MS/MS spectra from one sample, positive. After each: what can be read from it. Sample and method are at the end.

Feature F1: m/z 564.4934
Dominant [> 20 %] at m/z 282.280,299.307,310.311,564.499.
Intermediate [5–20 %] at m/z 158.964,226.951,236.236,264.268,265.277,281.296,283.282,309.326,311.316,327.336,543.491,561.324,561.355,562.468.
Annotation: A weak lead: Cer 33:0;O3, C33H67NO4, [M+Na]+. Another ion of the same compound would help confirm this. RT = 539 s.
Peak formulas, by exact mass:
  m/z 236.236 C14H31NNa+
  m/z 282.280 C18H36NO+
  m/z 310.311 C20H40NO+
  m/z 564.499 precursor

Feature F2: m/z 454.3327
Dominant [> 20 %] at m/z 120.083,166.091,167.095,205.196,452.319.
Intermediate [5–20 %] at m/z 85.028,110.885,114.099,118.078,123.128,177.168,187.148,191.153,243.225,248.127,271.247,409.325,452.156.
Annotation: Ion C29H44NO3+, likely [M+H]+ of C29H43NO3; structure open. RT = 450 s

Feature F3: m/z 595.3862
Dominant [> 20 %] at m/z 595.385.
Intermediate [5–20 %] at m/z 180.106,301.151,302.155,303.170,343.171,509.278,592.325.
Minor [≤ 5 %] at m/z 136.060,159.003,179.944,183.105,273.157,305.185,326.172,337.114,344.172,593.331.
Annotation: Tentative composition C33H55O9+. This spectrum alone may not be enough to confirm it. RT = 374 s

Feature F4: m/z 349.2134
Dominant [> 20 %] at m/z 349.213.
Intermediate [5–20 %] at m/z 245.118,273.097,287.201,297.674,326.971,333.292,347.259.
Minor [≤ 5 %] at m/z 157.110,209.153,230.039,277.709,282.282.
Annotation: Tentative composition C22H30NaO2+. Another ion of the same compound would help confirm this. RT = 426 s

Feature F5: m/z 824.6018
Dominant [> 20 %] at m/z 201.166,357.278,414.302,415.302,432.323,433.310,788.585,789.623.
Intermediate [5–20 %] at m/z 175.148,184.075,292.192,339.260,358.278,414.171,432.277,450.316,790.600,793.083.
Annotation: Neutral losses: 2 H2O to 788.585. RT = 412 s

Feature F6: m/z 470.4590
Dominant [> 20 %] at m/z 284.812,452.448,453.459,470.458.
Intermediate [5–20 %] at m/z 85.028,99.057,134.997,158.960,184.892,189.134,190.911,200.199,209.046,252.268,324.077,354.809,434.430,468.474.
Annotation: A weak lead: Cer 29:0;O2, C29H59NO3, [M+H]+. RT = 510 s.
Peak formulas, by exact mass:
  m/z 85.028 C4H5O2+
  m/z 252.268 C17H34N+
  m/z 452.448 C29H58NO2+ loss of H2O
  m/z 470.458 precursor

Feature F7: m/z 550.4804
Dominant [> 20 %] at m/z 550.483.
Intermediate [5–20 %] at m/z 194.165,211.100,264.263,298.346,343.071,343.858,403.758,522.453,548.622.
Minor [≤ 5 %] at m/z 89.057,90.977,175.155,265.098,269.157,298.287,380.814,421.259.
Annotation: Tentative composition C32H65NNaO4+. Another ion of the same compound would help confirm this. RT = 526 s

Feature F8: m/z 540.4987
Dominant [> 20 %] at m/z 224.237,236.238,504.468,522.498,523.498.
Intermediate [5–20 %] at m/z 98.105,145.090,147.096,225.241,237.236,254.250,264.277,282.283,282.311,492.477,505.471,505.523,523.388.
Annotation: Tentative composition C33H66NO4+. RT = 527 s.
Peak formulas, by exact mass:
  m/z 224.237 C15H30N+
  m/z 236.238 C16H30N+
  m/z 254.250 C16H32NO+
  m/z 492.477 C32H62NO2+ loss of CH4O2

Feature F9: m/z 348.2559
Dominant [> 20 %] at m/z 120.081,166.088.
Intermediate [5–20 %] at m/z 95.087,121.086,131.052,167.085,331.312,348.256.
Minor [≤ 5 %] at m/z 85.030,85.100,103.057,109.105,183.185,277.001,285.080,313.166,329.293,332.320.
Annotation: The ion is C21H34NO3+. This scan alone may not settle the call. RT = 374 s.
Peak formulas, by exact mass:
  m/z 85.030 C4H5O2+
  m/z 95.087 C7H11+
  m/z 120.081 C8H10N+
  m/z 166.088 C9H12NO2+
  m/z 348.256 precursor

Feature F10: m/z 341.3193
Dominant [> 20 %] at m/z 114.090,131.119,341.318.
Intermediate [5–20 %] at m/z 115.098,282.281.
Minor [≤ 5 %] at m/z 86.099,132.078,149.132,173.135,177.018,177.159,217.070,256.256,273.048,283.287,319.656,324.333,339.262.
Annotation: Ion C20H41N2O2+, likely [M+H]+ of C20H40N2O2; structure open. This scan alone may not settle the call. RT = 359 s.
Peak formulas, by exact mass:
  m/z 114.090 C6H12NO+
  m/z 131.119 C6H15N2O+
  m/z 149.132 C11H17+
  m/z 282.281 C18H36NO+ loss of C2H5NO
  m/z 341.318 precursor

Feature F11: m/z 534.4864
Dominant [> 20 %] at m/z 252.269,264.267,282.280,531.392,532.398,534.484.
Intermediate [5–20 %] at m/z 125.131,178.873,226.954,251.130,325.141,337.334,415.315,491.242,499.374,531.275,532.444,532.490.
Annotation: The ion is C32H65NNaO3+. Another ion of the same compound would help confirm this. RT = 564 s

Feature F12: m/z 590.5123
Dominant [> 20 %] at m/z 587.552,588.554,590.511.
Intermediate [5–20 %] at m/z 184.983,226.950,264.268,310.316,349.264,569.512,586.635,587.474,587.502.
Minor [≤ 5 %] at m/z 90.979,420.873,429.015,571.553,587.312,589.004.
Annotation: The ion is C35H69NNaO4+. Another ion of the same compound would help confirm this. Much of the strong signal is not assigned to this ion. RT = 560 s

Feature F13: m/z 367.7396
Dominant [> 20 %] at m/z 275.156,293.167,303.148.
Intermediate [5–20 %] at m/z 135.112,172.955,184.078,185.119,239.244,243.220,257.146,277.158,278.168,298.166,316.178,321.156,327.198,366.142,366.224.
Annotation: Small ions: 135.112 C5H15N2O2+. RT = 369 s

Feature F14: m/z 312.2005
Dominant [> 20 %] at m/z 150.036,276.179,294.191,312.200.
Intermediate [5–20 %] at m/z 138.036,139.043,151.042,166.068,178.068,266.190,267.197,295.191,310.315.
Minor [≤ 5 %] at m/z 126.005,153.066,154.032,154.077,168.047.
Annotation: Neutral losses: H2O to 294.191, 2 H2O to 276.179. Tentative formulas, best first: C17H30NO2S+ 0.37. RT = 512 s

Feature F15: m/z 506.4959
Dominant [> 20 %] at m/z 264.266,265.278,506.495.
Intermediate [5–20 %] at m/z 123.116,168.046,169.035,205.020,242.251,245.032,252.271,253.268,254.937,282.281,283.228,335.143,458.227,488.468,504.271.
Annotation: Tentative composition C33H64NO2+. RT = 562 s

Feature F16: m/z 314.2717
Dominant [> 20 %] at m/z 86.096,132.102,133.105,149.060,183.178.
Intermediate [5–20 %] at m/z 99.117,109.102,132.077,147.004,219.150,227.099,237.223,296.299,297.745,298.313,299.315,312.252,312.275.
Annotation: [M+H]+ of C18H35NO3; a weak lead is 2-(dodecanoylamino)-4-methylpentanoic acid, CCCCCCCCCCCC(=O)NC(CC(C)C)C(=O)O or something close to it. RT = 372 s.
Peak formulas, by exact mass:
  m/z 86.096 C5H12N+
  m/z 99.117 C7H15+
  m/z 109.102 C8H13+
  m/z 132.102 C6H14NO2+
  m/z 237.223 C16H29O+ loss of C2H7NO2
Structure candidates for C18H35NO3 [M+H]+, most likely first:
  2-(dodecanoylamino)-4-methylpentanoic acid, CCCCCCCCCCCC(=O)NC(CC(C)C)C(=O)O, p=0.23
  2-(dodecanoylamino)-3-methylpentanoic acid, CCCCCCCCCCCC(=O)NC(C(=O)O)C(C)CC, p=0.06
  2-(dodecanoylamino)hexanoic acid, CCCCCCCCCCCC(=O)NC(CCCC)C(=O)O, p=0.04
  something else, p=0.67

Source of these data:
Sample origin: Homo sapiens
Mass spectrometer: impact
Study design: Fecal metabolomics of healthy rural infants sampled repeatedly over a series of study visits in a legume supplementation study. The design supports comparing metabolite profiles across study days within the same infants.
Sample: clinical group: healthy; time: day 18; material: feces; method: C18 reverse phase, ESI positive, Maxis Impact HD; extract: ethanol-water (9:1)
Project: Malawi Legume Study
